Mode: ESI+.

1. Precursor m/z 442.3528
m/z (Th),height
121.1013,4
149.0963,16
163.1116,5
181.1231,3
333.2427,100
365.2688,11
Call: Tentative composition C25H48NO5+. This ion alone may not settle the call. Much of the strong signal is not assigned to this ion. tR 11.0 min.

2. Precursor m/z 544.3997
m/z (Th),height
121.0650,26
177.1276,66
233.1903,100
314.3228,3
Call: Ranked ion formulas (unconfirmed): C33H54NO5+, score 0.77. Assuming C33H54NO5+: peaks explained: 233.1903 C16H25O+, 177.1276 C12H17O+, 121.0650 C8H9O+. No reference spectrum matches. tR 11.2 min.

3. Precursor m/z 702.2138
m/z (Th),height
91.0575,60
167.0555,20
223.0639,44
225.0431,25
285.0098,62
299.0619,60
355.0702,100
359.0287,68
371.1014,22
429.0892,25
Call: Likely siloxane background ion. (p = 0.95). tR 11.9 min.

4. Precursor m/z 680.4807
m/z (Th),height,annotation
314.1644,5,
314.2130,4,
314.2841,4,C22H36N+
327.0795,9,
383.1408,29,C22H24O4P+
439.2047,57,C26H32O4P+
495.2667,100,C30H40O4P+
551.3290,72,C34H48O4P+
607.3912,90,C38H56O4P+ (C4H11N lost)
663.4542,60,C42H64O4P+ (NH3 lost)
Call: [M+NH4]+ of C42H63O4P, probably Tris(2,4-di-tert-butylphenyl)phosphate, CC(C)(C)c1ccc(OP(=O)(Oc2ccc(C(C)(C)C)cc2C(C)(C)C)Oc2ccc(C(C)(C)C)cc2C(C)(C)C)c(C(C)(C)C)c1. Class: Organic phosphoric acids and derivatives. (p = 0.83). tR 12.9 min.
Possible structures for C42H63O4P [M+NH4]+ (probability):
  83% Tris(2,4-di-tert-butylphenyl)phosphate, CC(C)(C)c1ccc(OP(=O)(Oc2ccc(C(C)(C)C)cc2C(C)(C)C)Oc2ccc(C(C)(C)C)cc2C(C)(C)C)c(C(C)(C)C)c1
  17% none of these

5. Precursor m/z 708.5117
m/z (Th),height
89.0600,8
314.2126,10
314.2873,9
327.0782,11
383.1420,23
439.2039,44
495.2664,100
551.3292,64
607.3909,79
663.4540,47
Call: Mass differences fit C2H7N to 663.4540. Fragments with one fitting formula: 89.0600 C4H9O2+. No confident formula. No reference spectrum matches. tR 12.9 min.

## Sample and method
Source given for the study: Ocean Environmental Samples
MS platform: Q Exactive
This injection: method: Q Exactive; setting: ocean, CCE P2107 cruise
Data set: 220420 CCEP2107JA EnvMetabOrbi
